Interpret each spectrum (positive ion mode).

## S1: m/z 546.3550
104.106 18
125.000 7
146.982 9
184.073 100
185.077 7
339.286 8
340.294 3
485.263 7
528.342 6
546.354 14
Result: Tentatively the lipid LPC 20:3 (C28H52NO7P, [M+H]+). (p = 0.52). tR 8.8 min.
Peak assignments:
  104.106 = C5H14NO+
  125.000 = C2H6O4P+
  184.073 = C5H15NO4P+
  339.286 = C21H39O3+
  528.342 = C28H51NO6P+
  546.354 = precursor

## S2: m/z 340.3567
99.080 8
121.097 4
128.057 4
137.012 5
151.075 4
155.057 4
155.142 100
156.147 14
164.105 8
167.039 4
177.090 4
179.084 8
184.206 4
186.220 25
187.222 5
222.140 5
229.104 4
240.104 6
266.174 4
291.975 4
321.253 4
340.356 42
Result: Ion formula probably C22H46NO+. (p = 0.82). tR 8.8 min.
Peak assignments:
  99.080 = C6H11O+
  155.142 = C10H19O+
  184.206 = C12H26N+
  186.220 = C12H28N+
  340.356 = precursor

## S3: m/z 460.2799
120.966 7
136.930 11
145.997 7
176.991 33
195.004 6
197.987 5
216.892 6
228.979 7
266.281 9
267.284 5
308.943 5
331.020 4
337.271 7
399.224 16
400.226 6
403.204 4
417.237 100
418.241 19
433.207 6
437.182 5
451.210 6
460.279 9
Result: Likely formula C21H44NO6P ([M+Na]+, ion C21H44NNaO6P+). (p = 0.95). tR 8.9 min.
Peak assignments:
  145.997 = C2H6NNaO3P+
  176.991 = C3H7NaO5P+
  266.281 = C18H36N+
  337.271 = C19H38NaO3+
  399.224 = C19H37NaO5P+
  417.237 = C19H39NaO6P+
  460.279 = precursor

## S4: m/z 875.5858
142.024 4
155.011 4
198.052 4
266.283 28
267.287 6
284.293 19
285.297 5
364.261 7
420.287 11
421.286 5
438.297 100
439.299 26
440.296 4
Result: Ion formula probably C42H89N2O12P2+. (p = 0.58). tR 8.9 min.
Peak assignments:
  266.283 = C18H36N+
  284.293 = C18H38NO+

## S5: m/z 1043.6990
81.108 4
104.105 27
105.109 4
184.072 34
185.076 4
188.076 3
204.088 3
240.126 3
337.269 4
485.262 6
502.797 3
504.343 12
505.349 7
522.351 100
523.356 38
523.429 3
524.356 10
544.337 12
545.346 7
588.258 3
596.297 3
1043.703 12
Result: Ion formula C52H105N2O14P2+; adduct and structure open. Some main peaks are unassigned, so the spectrum may be mixed. tR 9.0 min.

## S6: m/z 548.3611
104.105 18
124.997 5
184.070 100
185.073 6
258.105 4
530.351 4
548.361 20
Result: Ion formula probably C26H54NNaO7P+. The selected precursor is its M+2 isotope peak. (p = 0.68). tR 9.2 min.

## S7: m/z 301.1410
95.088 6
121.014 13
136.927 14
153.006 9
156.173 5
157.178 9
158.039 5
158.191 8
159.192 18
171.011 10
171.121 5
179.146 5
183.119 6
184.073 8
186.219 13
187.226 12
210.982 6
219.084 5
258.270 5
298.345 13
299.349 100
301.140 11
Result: Ion formula probably C13H21N2O6+. This spectrum alone may not be enough to confirm it. Some main peaks are unassigned, so the spectrum may be mixed. tR 9.4 min.

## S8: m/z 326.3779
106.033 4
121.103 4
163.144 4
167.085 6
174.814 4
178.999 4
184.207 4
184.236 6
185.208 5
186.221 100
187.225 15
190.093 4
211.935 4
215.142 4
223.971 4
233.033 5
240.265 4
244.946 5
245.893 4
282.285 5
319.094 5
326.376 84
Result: Likely formula C22H48N ([M]+, ion C22H48N+). (p = 0.89). tR 10.0 min.
Peak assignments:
  186.221 = C12H28N+
  326.376 = precursor
Structure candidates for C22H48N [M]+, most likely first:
  Didecyl-dimethylammonium, CCCCCCCCCC[N+](C)(C)CCCCCCCCCC: 0.30
  not listed: 0.70

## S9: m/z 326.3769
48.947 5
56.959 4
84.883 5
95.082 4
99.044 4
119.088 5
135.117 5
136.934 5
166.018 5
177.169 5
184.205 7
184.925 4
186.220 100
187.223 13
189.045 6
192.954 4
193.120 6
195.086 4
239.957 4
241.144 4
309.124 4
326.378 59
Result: Tentatively Didecyl-dimethylammonium, CCCCCCCCCC[N+](C)(C)CCCCCCCCCC or a related isomer (C22H48N, [M]+). (p = 0.58). tR 10.1 min.
Peak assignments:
  184.205 = C12H26N+
  186.220 = C12H28N+
  326.378 = precursor
Structure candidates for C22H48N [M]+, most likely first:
  Didecyl-dimethylammonium, CCCCCCCCCC[N+](C)(C)CCCCCCCCCC: 0.58
  not listed: 0.42

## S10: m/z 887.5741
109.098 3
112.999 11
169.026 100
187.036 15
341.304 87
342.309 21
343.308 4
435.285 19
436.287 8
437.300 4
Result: Ion formula probably C44H89O13P2+. Another ion of the same compound would help confirm this. (p = 0.83). tR 10.1 min.
Peak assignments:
  112.999 = CH6O4P+
  169.026 = C4H10O5P+
  187.036 = C4H12O6P+
  341.304 = C21H41O3+

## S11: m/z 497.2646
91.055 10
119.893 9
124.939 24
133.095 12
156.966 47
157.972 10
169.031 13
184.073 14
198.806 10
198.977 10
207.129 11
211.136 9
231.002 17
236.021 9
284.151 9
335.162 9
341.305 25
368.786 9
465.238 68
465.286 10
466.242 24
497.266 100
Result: Mass differences fit CH4O to 465.238. Low-mass fragments fit 91.055 C7H7+. No confident formula. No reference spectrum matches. tR 10.3 min.

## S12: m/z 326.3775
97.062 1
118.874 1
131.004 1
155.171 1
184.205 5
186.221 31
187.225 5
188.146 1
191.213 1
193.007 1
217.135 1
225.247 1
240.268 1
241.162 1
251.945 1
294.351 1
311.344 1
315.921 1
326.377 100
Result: Tentatively Didecyl-dimethylammonium, CCCCCCCCCC[N+](C)(C)CCCCCCCCCC or a related isomer (C22H48N, [M]+). (p = 0.58). tR 10.5 min.
Peak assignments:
  184.205 = C12H26N+
  186.221 = C12H28N+
  326.377 = precursor
Structure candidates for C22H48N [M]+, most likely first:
  Didecyl-dimethylammonium, CCCCCCCCCC[N+](C)(C)CCCCCCCCCC: 0.58
  not listed: 0.42

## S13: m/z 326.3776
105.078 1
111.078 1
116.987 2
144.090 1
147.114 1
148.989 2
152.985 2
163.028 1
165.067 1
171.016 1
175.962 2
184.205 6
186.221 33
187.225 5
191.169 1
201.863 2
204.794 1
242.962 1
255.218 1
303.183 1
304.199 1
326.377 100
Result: Tentatively Didecyl-dimethylammonium, CCCCCCCCCC[N+](C)(C)CCCCCCCCCC or a related isomer (C22H48N, [M]+). (p = 0.58). tR 10.5 min.
Peak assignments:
  184.205 = C12H26N+
  186.221 = C12H28N+
  326.377 = precursor
Structure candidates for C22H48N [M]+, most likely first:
  Didecyl-dimethylammonium, CCCCCCCCCC[N+](C)(C)CCCCCCCCCC: 0.58
  not listed: 0.42

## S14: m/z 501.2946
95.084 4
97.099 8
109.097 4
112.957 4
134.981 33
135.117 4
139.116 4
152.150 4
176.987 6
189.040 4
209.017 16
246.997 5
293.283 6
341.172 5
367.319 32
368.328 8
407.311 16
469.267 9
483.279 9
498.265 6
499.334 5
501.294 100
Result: Mass differences fit CH4O to 469.267. Low-mass fragments fit 135.117 C10H15+. Tentative formulas, best first: C24H47NaO7P+ (score 0.14, explains 73%). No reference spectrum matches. tR 10.5 min.

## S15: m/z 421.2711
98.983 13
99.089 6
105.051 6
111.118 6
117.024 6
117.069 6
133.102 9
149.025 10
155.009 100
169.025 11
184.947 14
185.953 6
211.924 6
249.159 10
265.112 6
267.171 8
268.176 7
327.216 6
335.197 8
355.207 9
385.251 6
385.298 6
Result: Low-mass fragments fit 133.102 C10H13+, 111.118 C8H15+. No confident formula. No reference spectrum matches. tR 10.5 min.

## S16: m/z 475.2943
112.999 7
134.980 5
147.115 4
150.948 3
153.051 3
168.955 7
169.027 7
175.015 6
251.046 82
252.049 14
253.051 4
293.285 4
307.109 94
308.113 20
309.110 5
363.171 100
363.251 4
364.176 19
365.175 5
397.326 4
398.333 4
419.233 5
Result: Tentatively bis(2,4-ditert-butylphenyl) hydrogen phosphate, CC(C)(C)c1ccc(OP(=O)(O)Oc2ccc(C(C)(C)C)cc2C(C)(C)C)c(C(C)(C)C)c1 (C28H43O4P, [M+H]+). Likely class: Organic phosphoric acids and derivatives. (p = 0.54). tR 10.6 min.
Peak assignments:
  112.999 = CH6O4P+
  147.115 = C11H15+
  175.015 = C6H8O4P+
  251.046 = C12H12O4P+
  293.285 = C20H37O+
  307.109 = C16H20O4P+
  363.171 = C20H28O4P+
  419.233 = C24H36O4P+
Structure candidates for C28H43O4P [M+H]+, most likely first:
  bis(2,4-ditert-butylphenyl) hydrogen phosphate, CC(C)(C)c1ccc(OP(=O)(O)Oc2ccc(C(C)(C)C)cc2C(C)(C)C)c(C(C)(C)C)c1: 0.54
  not listed: 0.46

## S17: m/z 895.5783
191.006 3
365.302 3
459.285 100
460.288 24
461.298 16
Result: Ion formula probably C48H89KO10P+. Another ion of the same compound would help confirm this. (p = 0.60). tR 10.7 min.

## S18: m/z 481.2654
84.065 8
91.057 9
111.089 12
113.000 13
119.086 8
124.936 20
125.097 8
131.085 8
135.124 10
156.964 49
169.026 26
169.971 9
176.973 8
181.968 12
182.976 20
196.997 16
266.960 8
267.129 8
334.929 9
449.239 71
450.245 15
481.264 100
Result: Mass differences fit CH4O to 449.239. Low-mass fragments fit 131.085 C10H11+, 119.086 C9H11+. No confident formula. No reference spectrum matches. tR 10.7 min.

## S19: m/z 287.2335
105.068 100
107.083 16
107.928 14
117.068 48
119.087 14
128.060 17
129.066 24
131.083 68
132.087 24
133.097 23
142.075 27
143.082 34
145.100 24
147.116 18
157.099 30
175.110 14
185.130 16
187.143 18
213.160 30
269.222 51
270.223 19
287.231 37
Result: Ion formula C20H31O+; adduct and structure open. A better scan would help confirm this. Some main peaks are unassigned, so the spectrum may be mixed. tR 10.9 min.

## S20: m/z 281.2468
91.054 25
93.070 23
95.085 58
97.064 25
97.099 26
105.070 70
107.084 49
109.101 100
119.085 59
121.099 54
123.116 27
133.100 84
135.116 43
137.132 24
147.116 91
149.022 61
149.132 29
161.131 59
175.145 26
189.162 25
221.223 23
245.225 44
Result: Likely formula C18H32O2 ([M+H]+, ion C18H33O2+). (p = 0.78). tR 11.0 min.
Peak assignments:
  91.054 = C7H7+
  93.070 = C7H9+
  95.085 = C7H11+
  97.064 = C6H9O+
  105.070 = C8H9+
  109.101 = C8H13+
  119.085 = C9H11+
  123.116 = C9H15+
  133.100 = C10H13+
  135.116 = C10H15+
  137.132 = C10H17+
  147.116 = C11H15+
  149.132 = C11H17+
  245.225 = C18H29+

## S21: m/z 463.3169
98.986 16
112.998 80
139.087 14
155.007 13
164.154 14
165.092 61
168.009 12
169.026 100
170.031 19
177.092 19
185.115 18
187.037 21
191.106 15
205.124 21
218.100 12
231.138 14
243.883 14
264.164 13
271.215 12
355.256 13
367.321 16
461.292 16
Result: Low-mass fragments fit 139.087 C7H11N2O+. No confident formula. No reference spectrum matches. tR 11.2 min.

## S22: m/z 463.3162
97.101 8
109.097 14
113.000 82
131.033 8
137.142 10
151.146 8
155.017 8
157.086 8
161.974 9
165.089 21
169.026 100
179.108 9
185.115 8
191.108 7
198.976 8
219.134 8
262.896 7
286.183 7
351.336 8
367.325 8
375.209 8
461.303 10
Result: Low-mass fragments fit 97.101 C7H13+. No confident formula. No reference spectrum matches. tR 11.2 min.

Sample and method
Organism: Homo sapiens
Acquired on: maXis
Method: aqueous extract, maXis
Material: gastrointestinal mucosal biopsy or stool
Title: Human dataset
Tags: Human, Gastrointestinal tract
Repository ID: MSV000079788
